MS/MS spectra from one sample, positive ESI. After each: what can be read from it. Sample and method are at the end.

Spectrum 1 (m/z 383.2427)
strong (>30%): 365.1935 329.2106 [C21H29O3+ loss of 3 H2O] 347.2210 [C21H31O4+ loss of 2 H2O] 121.1012 109.1013 [C8H13+] 123.0440 [C7H7O2+] 107.0856 [C8H11+]
medium (5-30%): 213.1241 81.0699 [C6H9+] 119.0855 [C9H11+] 145.1013 [C11H13+] 141.0548 [C7H9O3+] 133.1012 95.0855 [C7H11+] 189.1640 [C14H21+] 311.0482 147.1167 [C11H15+] 311.2000 [C21H27O2+ loss of H8O4] 187.1481 [C14H19+] 93.0699 [C7H9+] 95.0491 [C6H7O+] 159.1167 [C12H15+] 201.1638 [C15H21+] 323.1853 [C18H27O5+ loss of C3H8O] 153.0908 [C9H13O2+] 365.2328 [C21H33O5+ loss of H2O] 149.1325 [C11H17+] 243.1377
ID: Ion C21H35O6+, likely [M+H]+ of C21H34O6; structure open. Likely class: Prenol lipids. Estimated probability 0.94. RT 3.8 min.

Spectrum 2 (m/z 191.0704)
strong (>30%): 191.0703 [C11H11O3+ precursor]
medium (5-30%): 131.0856 145.1012 164.1069 174.0549 145.0649 [C10H9O+ loss of CH2O2] 173.0963
weak (<5%): 91.0542 [C7H7+] 163.1118 117.0699 [C9H9+ loss of C2H2O3] 173.0597 [C11H9O2+ loss of H2O] 107.0492 [C7H7O+ loss of C4H4O2] 173.1324 107.0855 [C8H11+ loss of C3O3] 144.0445 167.9771 150.0912 93.0699 [C7H9+ loss of C4H2O3] 109.0285 [C6H5O2+ loss of C5H6O] 163.0754 [C10H11O2+ loss of CO] 133.1013 67.0544 [C5H7+] 105.0699 [C8H9+ loss of C3H2O3] 149.0963 135.0805 [C9H11O+ loss of C2O2] 95.0492 [C6H7O+ loss of C5H4O2] 119.0855 [C9H11+ loss of C2O3] 79.0543 [C6H7+]
ID: Ion C11H11O3+, likely [M+H]+ of C11H10O3; structure open. This scan alone may not settle the call. Estimated probability 0.73. RT 3.8 min.

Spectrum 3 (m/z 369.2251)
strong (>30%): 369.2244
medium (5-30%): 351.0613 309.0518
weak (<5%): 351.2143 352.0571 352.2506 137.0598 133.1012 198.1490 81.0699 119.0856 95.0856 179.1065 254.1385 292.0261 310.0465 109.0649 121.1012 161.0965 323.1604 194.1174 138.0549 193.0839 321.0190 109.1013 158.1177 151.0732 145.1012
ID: Composition C18H34NaO6+; not identified further. This scan alone may not settle the call. RT 3.9 min.

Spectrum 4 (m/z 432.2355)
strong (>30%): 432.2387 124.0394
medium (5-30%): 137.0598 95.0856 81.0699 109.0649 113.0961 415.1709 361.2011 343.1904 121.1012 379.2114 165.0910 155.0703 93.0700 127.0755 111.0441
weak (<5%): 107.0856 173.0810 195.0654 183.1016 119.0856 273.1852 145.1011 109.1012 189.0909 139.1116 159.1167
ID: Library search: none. Ranked ion formulas (unconfirmed): C22H35NNaO6+ (95% of fragment height). Small ions: 173.0810 C8H13O4+, 159.1167 C12H15+, 155.0703 C8H11O3+, 145.1011 C11H13+, 139.1116 C9H15O+, 127.0755 C7H11O2+, 124.0394 C6H6NO2+, 119.0856 C9H11+, 113.0961 C7H13O+, 111.0441 C6H7O2+, 109.1012 C8H13+, 109.0649 C7H9O+, 107.0856 C8H11+, 95.0856 C7H11+, 93.0700 C7H9+, 81.0699 C6H9+. RT 3.8 min.

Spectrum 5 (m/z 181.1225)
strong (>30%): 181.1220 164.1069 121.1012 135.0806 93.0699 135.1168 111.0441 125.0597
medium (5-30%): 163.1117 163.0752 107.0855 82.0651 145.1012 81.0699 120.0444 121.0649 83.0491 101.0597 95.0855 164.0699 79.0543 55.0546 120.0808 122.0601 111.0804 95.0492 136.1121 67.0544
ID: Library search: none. Formula: undetermined. Precursor loses H2O to 163.1117, CH2O2 to 135.1168, C2H6O to 135.0806, C4H8 to 125.0597. Small ions: 163.1117 C11H15O+, 136.1121 C9H14N+, 135.1168 C10H15+, 135.0806 C9H11O+, 125.0597 C7H9O2+, 122.0601 C7H8NO+, 121.0649 C8H9O+, 120.0808 C8H10N+, 111.0804 C7H11O+, 111.0441 C6H7O2+, 107.0855 C8H11+, 101.0597 C5H9O2+, 95.0855 C7H11+, 95.0492 C6H7O+, 93.0699 C7H9+, 83.0491 C5H7O+, 81.0699 C6H9+, 79.0543 C6H7+, 67.0544 C5H7+, 55.0546 C4H7+. RT 3.8 min.

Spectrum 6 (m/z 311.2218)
strong (>30%): 138.1278 275.2007 [C18H27O2+ loss of 2 H2O] 125.0962 [C8H13O+]
medium (5-30%): 81.0700 [C6H9+] 95.0856 [C7H11+] 293.2110 [C18H29O3+ loss of H2O] 163.0755 [C10H11O2+] 125.0598 [C7H9O2+] 107.0856 [C8H11+] 121.1012 93.0700 [C7H9+] 67.0544 [C5H7+] 292.2274 119.0856 [C9H11+] 145.1012 [C11H13+] 163.1118 [C11H15O+] 293.1389 294.2429 137.0599 [C8H9O2+] 139.1312 133.1013 109.0649 [C7H9O+] 156.0769 135.1169 [C10H15+] 109.1012 [C8H13+] 156.0114 153.0546 [C8H9O3+] 275.1283
ID: Composition C18H31O4+; not identified further. Estimated probability 0.99. RT 3.9 min.

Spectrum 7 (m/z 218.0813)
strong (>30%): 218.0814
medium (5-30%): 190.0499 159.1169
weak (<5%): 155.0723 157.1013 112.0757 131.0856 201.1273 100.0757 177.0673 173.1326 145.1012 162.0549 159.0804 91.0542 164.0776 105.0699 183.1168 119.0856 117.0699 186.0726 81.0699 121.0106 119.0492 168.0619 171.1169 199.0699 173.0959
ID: Ion C12H12NO3+, likely [M+H]+ of C12H11NO3; structure open. RT 3.7 min.

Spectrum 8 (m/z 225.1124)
strong (>30%): 189.0911 [C12H13O2+ loss of 2 H2O] 161.0961 [C11H13O+ loss of CH2O2 + H2O] 184.0970 147.0805 [C10H11O+ loss of C2H6O3] 207.1013 [C12H15O3+ loss of H2O]
medium (5-30%): 179.1067 [C11H15O2+ loss of CH2O2] 119.0856 [C9H11+] 165.0911 [C10H13O2+ loss of C2H4O2] 105.0699 [C8H9+] 133.1012 139.0755 [C8H11O2+ loss of C4H6O2] 150.0550 171.0804 [C12H11O+ loss of 3 H2O] 107.0492 [C7H7O+] 143.0856 [C11H11+ loss of CH6O4] 125.0598 [C7H9O2+] 167.0704 [C9H11O3+ loss of C3H6O] 183.1170 91.0542 [C7H7+] 190.0950 129.0699 [C10H9+ loss of C2H8O4] 207.1384 162.0999 145.0649 [C10H9O+ loss of C2H8O3] 197.1324 180.0212 150.0912
weak (<5%): 93.0699 [C7H9+]
ID: Ion C12H17O4+, likely [M+H]+ of C12H16O4; structure open. Estimated probability 0.72. RT 3.8 min.

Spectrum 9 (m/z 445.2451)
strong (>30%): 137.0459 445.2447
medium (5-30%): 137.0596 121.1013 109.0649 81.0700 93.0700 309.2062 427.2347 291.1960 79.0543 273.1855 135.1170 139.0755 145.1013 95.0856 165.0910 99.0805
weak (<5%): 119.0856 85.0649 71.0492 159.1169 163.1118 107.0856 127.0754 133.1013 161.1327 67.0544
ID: Ion formula probably C22H37O9+. Another ion of the same compound would help confirm this. RT 3.7 min.

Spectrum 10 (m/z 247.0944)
strong (>30%): 247.0939 [C12H16NaO4+ precursor]
medium (5-30%): 187.1119 201.1275 229.1226 187.1481 173.1326 145.1013 [C11H13+] 159.1169 119.0856 [C9H11+] 191.1066 173.0963 [C12H13O+ loss of H3NaO3] 133.1013 163.0754 [C10H11O2+ loss of C2H5NaO2]
weak (<5%): 207.1017 [C12H15O3+ loss of HNaO] 107.0856 [C8H11+] 149.0962 [C10H13O+ loss of C2H3NaO3] 191.0704 [C11H11O3+ loss of CH5NaO] 147.0553 105.0700 [C8H9+] 131.0857 [C10H11+] 135.0806 [C9H11O+] 109.1013 [C8H13+] 81.0699 [C6H9+] 121.0648 [C8H9O+] 93.0700 [C7H9+] 95.0856 [C7H11+] 205.1223 109.0285 [C6H5O2+]
ID: Ion C12H16NaO4+, likely [M+Na]+ of C12H16O4; structure open. This scan alone may not settle the call. Estimated probability 0.88. RT 3.9 min.

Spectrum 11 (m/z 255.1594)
strong (>30%): 219.1380 [C14H19O2+ loss of 2 H2O] 237.1469 135.0805 [C9H11O+] 133.1012 201.1276 [C14H17O+ loss of 3 H2O] 159.1169 [C12H15+ loss of C2H8O4] 93.0699 [C7H9+] 119.0856 [C9H11+] 191.1430 [C13H19O+ loss of CH2O2 + H2O] 173.1325 [C13H17+ loss of CH6O4] 81.0700 [C6H9+] 95.0856 [C7H11+] 107.0855 [C8H11+] 145.1012 [C11H13+] 163.1118 [C11H15O+ loss of C3H8O3] 131.0856 [C10H11+] 149.0962 [C10H13O+] 79.0543 [C6H7+]
medium (5-30%): 139.0754 [C8H11O2+] 67.0544 [C5H7+] 121.1013 97.0648 [C6H9O+] 85.0648 [C5H9O+] 177.1274 [C12H17O+ loss of C2H6O3] 109.0648 [C7H9O+] 183.1171 [C14H15+ loss of H8O4] 161.0961 [C11H13O+ loss of C3H10O3] 135.0441 [C8H7O2+]
ID: Ion C14H23O4+, likely [M+H]+ of C14H22O4; structure open. Estimated probability 0.84. RT 3.7 min.

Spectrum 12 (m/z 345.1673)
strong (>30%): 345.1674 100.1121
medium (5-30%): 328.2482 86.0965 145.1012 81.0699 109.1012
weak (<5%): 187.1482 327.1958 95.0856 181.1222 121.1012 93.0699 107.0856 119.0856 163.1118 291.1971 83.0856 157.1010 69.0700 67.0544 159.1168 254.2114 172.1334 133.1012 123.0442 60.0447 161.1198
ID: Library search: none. Formula: undetermined. Small ions: 163.1118 C11H15O+, 159.1168 C12H15+, 157.1010 C12H13+, 145.1012 C11H13+, 119.0856 C9H11+, 109.1012 C8H13+, 107.0856 C8H11+, 100.1121 C6H14N+, 95.0856 C7H11+, 93.0699 C7H9+, 86.0965 C5H12N+, 83.0856 C6H11+, 81.0699 C6H9+, 69.0700 C5H9+, 67.0544 C5H7+. Commonly read as 86.0965 (leucine or isoleucine immonium), though other structures fit. RT 3.8 min.

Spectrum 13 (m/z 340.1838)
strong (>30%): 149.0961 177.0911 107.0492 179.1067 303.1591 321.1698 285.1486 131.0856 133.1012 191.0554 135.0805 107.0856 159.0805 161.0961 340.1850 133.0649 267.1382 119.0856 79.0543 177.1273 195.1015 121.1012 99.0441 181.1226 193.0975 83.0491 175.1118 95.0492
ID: Ion formula probably C18H27O6+. What was isolated is the M+1 isotope of that ion. Estimated probability 0.64. RT 3.9 min.

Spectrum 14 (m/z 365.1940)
strong (>30%): 365.1932 [C18H30NaO6+ precursor] 329.2109 189.1639 [C14H21+]
medium (5-30%): 347.2218 123.0441 [C7H7O2+] 121.1012 347.1817 109.1012 [C8H13+] 141.0547 [C7H9O3+] 119.0856 [C9H11+] 311.2003 147.1169 [C11H15+] 95.0492 [C6H7O+] 221.1171 [C13H17O3+] 145.1012 [C11H13+] 187.1483 [C14H19+] 140.0706 243.1380 [C16H19O2+] 133.1012 330.2144 225.1277 [C16H17O+] 105.0699 [C8H9+] 81.0699 [C6H9+] 203.1067 159.1167 [C12H15+] 201.1639 [C15H21+] 95.0856 [C7H11+] 293.1899
ID: Ion C18H30NaO6+, likely [M+Na]+ of C18H30O6; structure open. Estimated probability 0.94. RT 3.9 min.

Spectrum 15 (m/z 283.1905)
strong (>30%): 177.0885 99.0805 [C6H11O+] 81.0699 [C6H9+] 137.0598 [C8H9O2+] 139.0754 [C8H11O2+] 229.1225
medium (5-30%): 95.0856 [C7H11+] 247.1680 93.0700 [C7H9+] 107.0856 [C8H11+] 109.0649 [C7H9O+] 121.1012 167.1068 [C10H15O2+] 211.1120 247.1317 69.0700 [C5H9+] 265.1784 207.0991 133.1012 109.1013 [C8H13+] 237.1277 119.0856 [C9H11+] 145.1012 [C11H13+] 135.1169 [C10H15+] 97.0649 [C6H9O+] 67.0544 [C5H7+] 201.1275 [C14H17O+ loss of C2H10O3] 187.1483 [C14H19+ loss of C2H8O4]
ID: Ion C16H27O4+, likely [M+H]+ of C16H26O4; structure open. Estimated probability 0.76. RT 3.8 min.

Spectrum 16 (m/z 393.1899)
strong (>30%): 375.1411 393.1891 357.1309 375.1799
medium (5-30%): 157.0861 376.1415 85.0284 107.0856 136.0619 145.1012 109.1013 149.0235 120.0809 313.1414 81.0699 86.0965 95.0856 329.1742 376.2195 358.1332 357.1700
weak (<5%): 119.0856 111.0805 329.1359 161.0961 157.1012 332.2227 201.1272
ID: Ion formula probably C21H29O7+. This scan alone may not settle the call. RT 3.8 min.

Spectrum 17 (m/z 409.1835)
strong (>30%): 359.1465 409.1806 [C19H30NaO8+ precursor]
medium (5-30%): 391.1716 [C19H28NaO7+ loss of H2O] 360.1499
ID: Ion C19H30NaO8+, likely [M+Na]+ of C19H30O8; structure open. This scan alone may not settle the call. Estimated probability 0.72. RT 3.8 min.

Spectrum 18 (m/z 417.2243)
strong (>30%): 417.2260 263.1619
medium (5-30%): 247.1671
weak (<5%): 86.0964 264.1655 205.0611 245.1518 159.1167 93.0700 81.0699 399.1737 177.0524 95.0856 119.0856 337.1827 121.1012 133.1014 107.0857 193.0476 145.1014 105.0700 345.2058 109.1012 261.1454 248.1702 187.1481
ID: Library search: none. Formula: undetermined. Small ions: 159.1167 C12H15+, 119.0856 C9H11+, 95.0856 C7H11+, 93.0700 C7H9+, 86.0964 C5H12N+, 81.0699 C6H9+. RT 3.8 min.

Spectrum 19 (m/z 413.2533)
strong (>30%): 109.1012 [C8H13+] 107.0856 [C8H11+] 95.0856 [C7H11+] 125.0961 [C8H13O+] 81.0699 [C6H9+] 145.1012 [C11H13+] 121.1012 93.0699 [C7H9+] 133.1013 71.0492 [C4H7O+] 119.0856 [C9H11+] 69.0700 [C5H9+] 139.0391 [C7H7O3+] 143.1067 [C8H15O2+] 187.1482 [C14H19+] 147.1169 [C11H15+] 95.0492 [C6H7O+] 244.1546 113.0961 [C7H13O+] 135.1169 [C10H15+] 123.0441 [C7H7O2+] 359.2216 [C22H31O4+ loss of 3 H2O] 149.1324 [C11H17+] 413.2580 [C22H37O7+ precursor] 153.0546 [C8H9O3+] 327.1953 [C21H27O3+ loss of CH10O4] 127.1118 [C8H15O+] 109.0649 [C7H9O+]
ID: Ion C22H37O7+, likely [M+H]+ of C22H36O7; structure open. Estimated probability 0.78. RT 3.8 min.

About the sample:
Organism or sample type: Alternaria
MS platform: Q Exactive
Preparation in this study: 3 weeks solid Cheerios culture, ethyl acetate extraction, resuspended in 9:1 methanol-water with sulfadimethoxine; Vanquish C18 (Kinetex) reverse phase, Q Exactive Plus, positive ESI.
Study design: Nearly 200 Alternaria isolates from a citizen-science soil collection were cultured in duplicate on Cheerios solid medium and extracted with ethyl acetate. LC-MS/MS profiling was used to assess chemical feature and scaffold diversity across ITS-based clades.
Material: fungal culture extract
Extract: ethyl acetate
Time: 3 weeks
Method: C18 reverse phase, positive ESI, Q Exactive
Study: Chemical and Genetic Fungal Diversity
